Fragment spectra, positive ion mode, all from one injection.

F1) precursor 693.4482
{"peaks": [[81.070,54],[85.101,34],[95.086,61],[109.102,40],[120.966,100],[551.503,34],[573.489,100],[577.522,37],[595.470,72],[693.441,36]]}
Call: Ion formula C37H67NaO8P+; adduct and structure open. Estimated probability 0.98. It comes off at 6.7 min. Energy setting: 30.
Peak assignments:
m/z 81.070 C6H9+
m/z 85.101 C6H13+
m/z 95.086 C7H11+
m/z 109.102 C8H13+
m/z 595.470 C37H64NaO4+ loss of H3PO4
m/z 693.441 C37H67NaO8P+ (precursor)

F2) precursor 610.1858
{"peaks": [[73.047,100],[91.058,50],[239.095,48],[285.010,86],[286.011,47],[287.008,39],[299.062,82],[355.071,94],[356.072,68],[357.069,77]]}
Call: No confident formula. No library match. It comes off at 6.7 min. Energy setting: 30.

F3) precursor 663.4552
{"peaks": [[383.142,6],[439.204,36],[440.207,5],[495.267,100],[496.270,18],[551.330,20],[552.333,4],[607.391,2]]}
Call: [M+H]+ of C42H63O4P, probably Tris(2,4-di-tert-butylphenyl)phosphate, CC(C)(C)c1ccc(OP(=O)(Oc2ccc(C(C)(C)C)cc2C(C)(C)C)Oc2ccc(C(C)(C)C)cc2C(C)(C)C)c(C(C)(C)C)c1. Likely class: Organic phosphoric acids and derivatives. Estimated probability 0.83. It comes off at 6.7 min. Energy setting: 30.
Peak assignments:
m/z 383.142 C22H24O4P+
m/z 439.204 C26H32O4P+
m/z 495.267 C30H40O4P+
m/z 551.330 C34H48O4P+
Ranked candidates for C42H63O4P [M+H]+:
Tris(2,4-di-tert-butylphenyl)phosphate, CC(C)(C)c1ccc(OP(=O)(Oc2ccc(C(C)(C)C)cc2C(C)(C)C)Oc2ccc(C(C)(C)C)cc2C(C)(C)C)c(C(C)(C)C)c1: 0.83
none of these: 0.17

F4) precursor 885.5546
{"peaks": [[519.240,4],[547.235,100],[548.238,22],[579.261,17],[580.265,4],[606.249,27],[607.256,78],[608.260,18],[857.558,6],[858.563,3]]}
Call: [M+H]+ of C55H72N4O6; a weak lead is Pheophytin-b, C=Cc1c(C)c2cc3nc(c4c5[nH]c(cc6nc(cc1[nH]2)C(C=O)=C6CC)c(C)c5C(=O)C4C(=O)OC)C(CCC(=O)OCC=C(C)CCCC(C)CCCC(C)CCCC(C)C)C3C or something close to it. Likely class: Tetrapyrroles and derivatives. Estimated probability 0.65. It comes off at 6.7 min. Energy setting: 30.
Peak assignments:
m/z 547.235 C33H31N4O4+
m/z 579.261 C34H35N4O5+
m/z 606.249 C35H34N4O6+•
m/z 607.256 C35H35N4O6+
m/z 857.558 C54H73N4O5+ loss of CO
Ranked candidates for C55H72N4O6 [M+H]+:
Pheophytin-b, C=Cc1c(C)c2cc3nc(c4c5[nH]c(cc6nc(cc1[nH]2)C(C=O)=C6CC)c(C)c5C(=O)C4C(=O)OC)C(CCC(=O)OCC=C(C)CCCC(C)CCCC(C)CCCC(C)C)C3C: 0.65
none of these: 0.35

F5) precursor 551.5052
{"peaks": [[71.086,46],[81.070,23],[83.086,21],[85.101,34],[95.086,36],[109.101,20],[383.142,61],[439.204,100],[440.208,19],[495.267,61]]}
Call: Ion formula C35H67O4+; adduct and structure open. It comes off at 6.7 min. Energy setting: 30.

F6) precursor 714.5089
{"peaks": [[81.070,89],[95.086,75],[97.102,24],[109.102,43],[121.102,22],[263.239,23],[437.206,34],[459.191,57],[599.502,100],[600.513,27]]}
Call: Ion formula probably C37H74NNaO8P+. Another ion of the same compound would help confirm this. Estimated probability 0.81. It comes off at 6.7 min. Energy setting: 30.
Peak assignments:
m/z 81.070 C6H9+
m/z 95.086 C7H11+
m/z 97.102 C7H13+
m/z 109.102 C8H13+
m/z 121.102 C9H13+
m/z 600.513 C35H71NO4P+

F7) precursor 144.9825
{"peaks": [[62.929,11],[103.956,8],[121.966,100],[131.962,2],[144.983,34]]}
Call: Likely inorganic or metal-containing ion. Estimated probability 0.80. It comes off at 6.7 min. Energy setting: 30.

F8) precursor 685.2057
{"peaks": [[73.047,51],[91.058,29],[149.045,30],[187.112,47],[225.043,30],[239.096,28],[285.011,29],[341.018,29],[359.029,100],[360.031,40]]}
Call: Likely siloxane background ion. Estimated probability 0.95. The spectrum may be mixed. It comes off at 6.6 min. Energy setting: 30.

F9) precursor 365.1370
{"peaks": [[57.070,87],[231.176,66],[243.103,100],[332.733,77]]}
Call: Likely formula C20H22O5 ([M+Na]+, ion C20H22NaO5+). A better scan would help confirm this. Estimated probability 0.89. It comes off at 6.7 min. Energy setting: 30.
Peak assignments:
m/z 57.070 C4H9+
m/z 243.103 C15H15O3+

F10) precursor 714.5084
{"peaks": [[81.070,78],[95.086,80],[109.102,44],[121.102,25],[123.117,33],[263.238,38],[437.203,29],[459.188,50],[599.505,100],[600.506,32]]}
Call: Ion formula probably C37H74NNaO8P+. Another ion of the same compound would help confirm this. Estimated probability 0.84. It comes off at 6.7 min. Energy setting: 30.
Peak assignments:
m/z 81.070 C6H9+
m/z 95.086 C7H11+
m/z 109.102 C8H13+
m/z 121.102 C9H13+
m/z 123.117 C9H15+
m/z 263.238 C18H31O+

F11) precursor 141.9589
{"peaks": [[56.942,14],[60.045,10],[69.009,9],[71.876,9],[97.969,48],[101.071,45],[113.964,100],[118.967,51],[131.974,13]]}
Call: Likely inorganic or metal-containing ion. Estimated probability 0.80. It comes off at 6.7 min. Energy setting: 30.

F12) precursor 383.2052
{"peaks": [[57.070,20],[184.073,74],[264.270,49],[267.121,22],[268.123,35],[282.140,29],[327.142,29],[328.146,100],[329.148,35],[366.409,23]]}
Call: Losses from the precursor: C4H8 to 327.142. Small ions: 57.070 C4H9+. No confident formula. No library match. It comes off at 6.7 min. Energy setting: 30.

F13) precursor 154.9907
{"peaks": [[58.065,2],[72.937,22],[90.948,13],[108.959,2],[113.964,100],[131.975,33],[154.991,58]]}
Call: Likely inorganic or metal-containing ion. Estimated probability 0.80. It comes off at 6.7 min. Energy setting: 30.

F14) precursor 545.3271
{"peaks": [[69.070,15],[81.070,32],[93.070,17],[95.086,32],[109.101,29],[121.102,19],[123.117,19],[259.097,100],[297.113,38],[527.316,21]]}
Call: Losses from the precursor: H2O to 527.316. Small ions: 123.117 C9H15+, 121.102 C9H13+, 109.101 C8H13+, 95.086 C7H11+, 93.070 C7H9+, 81.070 C6H9+, 69.070 C5H9+. No confident formula. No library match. It comes off at 6.7 min. Energy setting: 30.

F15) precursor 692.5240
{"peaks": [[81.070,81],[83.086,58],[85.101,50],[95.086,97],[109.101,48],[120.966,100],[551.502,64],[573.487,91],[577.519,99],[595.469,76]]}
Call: Ion formula C37H75NO8P+; adduct and structure open. Likely class: Glycerophospholipids. Estimated probability 0.99. It comes off at 6.7 min. Energy setting: 30.
Peak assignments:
m/z 81.070 C6H9+
m/z 83.086 C6H11+
m/z 85.101 C6H13+
m/z 95.086 C7H11+
m/z 109.101 C8H13+

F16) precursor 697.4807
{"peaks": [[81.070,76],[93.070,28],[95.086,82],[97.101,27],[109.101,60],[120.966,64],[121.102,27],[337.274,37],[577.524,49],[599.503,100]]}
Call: A weak lead: PA 36:4, C39H69O8P, [M+H]+. A better scan would help confirm this. Estimated probability 0.53. It comes off at 6.7 min. Energy setting: 30.
Peak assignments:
m/z 81.070 C6H9+
m/z 93.070 C7H9+
m/z 95.086 C7H11+
m/z 97.101 C7H13+
m/z 109.101 C8H13+
m/z 121.102 C9H13+
m/z 337.274 C21H37O3+
m/z 599.503 C39H67O4+ loss of H3PO4

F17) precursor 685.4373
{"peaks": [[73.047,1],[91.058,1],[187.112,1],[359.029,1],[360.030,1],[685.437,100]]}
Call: Likely siloxane background ion. A better scan would help confirm this. Estimated probability 0.93. It comes off at 6.7 min. Energy setting: 30.

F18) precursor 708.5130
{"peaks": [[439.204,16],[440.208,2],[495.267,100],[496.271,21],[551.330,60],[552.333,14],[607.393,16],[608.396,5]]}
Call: Candidate ion formulas, none certain: C44H71NO4P+ (score 0.28, explains 70%). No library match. It comes off at 6.7 min. Energy setting: 30.

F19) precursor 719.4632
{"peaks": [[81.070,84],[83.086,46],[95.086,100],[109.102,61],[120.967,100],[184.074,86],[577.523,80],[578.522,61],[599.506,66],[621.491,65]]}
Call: Small ions: 109.102 C8H13+, 95.086 C7H11+, 83.086 C6H11+, 81.070 C6H9+. No confident formula. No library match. It comes off at 6.7 min. Energy setting: 30.

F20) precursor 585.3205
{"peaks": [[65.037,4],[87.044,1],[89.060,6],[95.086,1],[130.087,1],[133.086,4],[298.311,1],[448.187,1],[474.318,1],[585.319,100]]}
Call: Small ions: 133.086 C6H13O3+, 130.087 C6H12NO2+, 95.086 C7H11+, 89.060 C4H9O2+, 87.044 C4H7O2+. Often a marker: 133.086 (polyethylene glycol unit), 89.060 (polyethylene glycol unit); isomers are possible. No confident formula. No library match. It comes off at 6.7 min. Energy setting: 30.

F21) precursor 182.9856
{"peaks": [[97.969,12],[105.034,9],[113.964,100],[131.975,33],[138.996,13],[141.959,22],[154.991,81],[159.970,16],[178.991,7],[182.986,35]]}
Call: Likely inorganic or metal-containing ion. Estimated probability 0.80. It comes off at 6.7 min. Energy setting: 30.

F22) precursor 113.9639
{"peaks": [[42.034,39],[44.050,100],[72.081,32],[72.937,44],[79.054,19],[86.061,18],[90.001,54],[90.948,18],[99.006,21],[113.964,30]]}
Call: No confident formula. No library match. It comes off at 6.7 min. Energy setting: 30.

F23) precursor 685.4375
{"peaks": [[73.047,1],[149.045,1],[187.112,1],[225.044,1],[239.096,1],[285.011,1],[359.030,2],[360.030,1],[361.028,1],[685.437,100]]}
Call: Likely siloxane background ion. Estimated probability 0.95. It comes off at 6.7 min. Energy setting: 30.

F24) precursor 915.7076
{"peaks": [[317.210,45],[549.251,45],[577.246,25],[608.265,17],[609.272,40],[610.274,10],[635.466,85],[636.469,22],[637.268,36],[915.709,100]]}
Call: Ion formula probably C57H96NaO7+. A better scan would help confirm this. It comes off at 6.7 min. Energy setting: 30.

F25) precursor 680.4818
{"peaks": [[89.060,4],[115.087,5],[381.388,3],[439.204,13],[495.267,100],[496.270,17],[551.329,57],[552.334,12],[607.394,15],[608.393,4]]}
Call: [M+NH4]+ of C42H63O4P; best candidate, uncertain: Tris(2,4-di-tert-butylphenyl)phosphate, CC(C)(C)c1ccc(OP(=O)(Oc2ccc(C(C)(C)C)cc2C(C)(C)C)Oc2ccc(C(C)(C)C)cc2C(C)(C)C)c(C(C)(C)C)c1. Estimated probability 0.61. It comes off at 6.7 min. Energy setting: 30.
Peak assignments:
m/z 439.204 C26H32O4P+
m/z 495.267 C30H40O4P+
m/z 551.329 C34H48O4P+
m/z 607.394 C38H56O4P+ loss of C4H11N
Ranked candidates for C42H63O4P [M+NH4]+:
Tris(2,4-di-tert-butylphenyl)phosphate, CC(C)(C)c1ccc(OP(=O)(Oc2ccc(C(C)(C)C)cc2C(C)(C)C)Oc2ccc(C(C)(C)C)cc2C(C)(C)C)c(C(C)(C)C)c1: 0.61
none of these: 0.39

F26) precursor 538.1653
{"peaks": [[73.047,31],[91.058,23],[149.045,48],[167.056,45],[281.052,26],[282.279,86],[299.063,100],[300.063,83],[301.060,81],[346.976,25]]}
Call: Small ions: 149.045 C5H9O5+. No confident formula. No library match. It comes off at 6.7 min. Energy setting: 30.

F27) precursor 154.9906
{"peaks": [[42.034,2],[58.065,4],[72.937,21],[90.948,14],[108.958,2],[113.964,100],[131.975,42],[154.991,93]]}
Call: Likely inorganic or metal-containing ion. Estimated probability 0.80. It comes off at 6.7 min. Energy setting: 30.

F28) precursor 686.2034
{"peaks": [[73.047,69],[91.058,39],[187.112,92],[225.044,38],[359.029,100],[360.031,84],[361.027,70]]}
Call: Likely siloxane background ion. Estimated probability 0.95. The spectrum may be mixed. It comes off at 6.7 min. Energy setting: 30.

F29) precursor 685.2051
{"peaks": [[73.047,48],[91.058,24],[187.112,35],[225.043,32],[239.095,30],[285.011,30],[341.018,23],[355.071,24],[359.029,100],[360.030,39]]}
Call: Likely siloxane background ion. Estimated probability 0.95. The spectrum may be mixed. It comes off at 6.7 min. Energy setting: 30.

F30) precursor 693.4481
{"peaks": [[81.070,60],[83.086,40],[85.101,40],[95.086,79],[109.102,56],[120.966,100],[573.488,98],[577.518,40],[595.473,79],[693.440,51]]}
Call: Small ions: 109.102 C8H13+, 95.086 C7H11+, 85.101 C6H13+, 83.086 C6H11+, 81.070 C6H9+. No confident formula. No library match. It comes off at 6.7 min. Energy setting: 30.

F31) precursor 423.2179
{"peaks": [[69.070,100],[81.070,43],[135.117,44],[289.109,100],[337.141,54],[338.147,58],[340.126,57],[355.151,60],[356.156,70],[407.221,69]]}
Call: Ion formula C26H31O5+; adduct and structure open. A better scan would help confirm this. Estimated probability 0.91. It comes off at 6.7 min. Energy setting: 30.
Peak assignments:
m/z 69.070 C5H9+
m/z 81.070 C6H9+
m/z 135.117 C10H15+
m/z 289.109 C16H17O5+

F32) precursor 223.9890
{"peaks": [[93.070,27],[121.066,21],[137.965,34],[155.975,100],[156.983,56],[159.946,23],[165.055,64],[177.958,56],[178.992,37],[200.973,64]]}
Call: Likely inorganic or metal-containing ion. Estimated probability 0.80. It comes off at 6.7 min. Energy setting: 30.

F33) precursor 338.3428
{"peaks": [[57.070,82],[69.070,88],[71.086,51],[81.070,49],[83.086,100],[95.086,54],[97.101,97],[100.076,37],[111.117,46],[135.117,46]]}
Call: Likely formula C22H43NO ([M+H]+, ion C22H44NO+). Likely class: Fatty Acyls. Estimated probability 0.94. It comes off at 6.7 min. Energy setting: 30.
Peak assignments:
m/z 57.070 C4H9+
m/z 69.070 C5H9+
m/z 71.086 C5H11+
m/z 81.070 C6H9+
m/z 83.086 C6H11+
m/z 95.086 C7H11+
m/z 97.101 C7H13+
m/z 100.076 C5H10NO+
m/z 111.117 C8H15+
m/z 135.117 C10H15+

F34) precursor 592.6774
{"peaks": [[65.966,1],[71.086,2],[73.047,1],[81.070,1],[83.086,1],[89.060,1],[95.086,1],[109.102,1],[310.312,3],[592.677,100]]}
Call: Likely siloxane background ion. A better scan would help confirm this. Estimated probability 0.93. It comes off at 6.7 min. Energy setting: 30.

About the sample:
Instrument: Thermo Orbitrap Exploris 120
Material: sterilized milk culture
Strain: isolate GR1
Treatment: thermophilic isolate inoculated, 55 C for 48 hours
Method: positive ion mode
Group: thermophile
Sample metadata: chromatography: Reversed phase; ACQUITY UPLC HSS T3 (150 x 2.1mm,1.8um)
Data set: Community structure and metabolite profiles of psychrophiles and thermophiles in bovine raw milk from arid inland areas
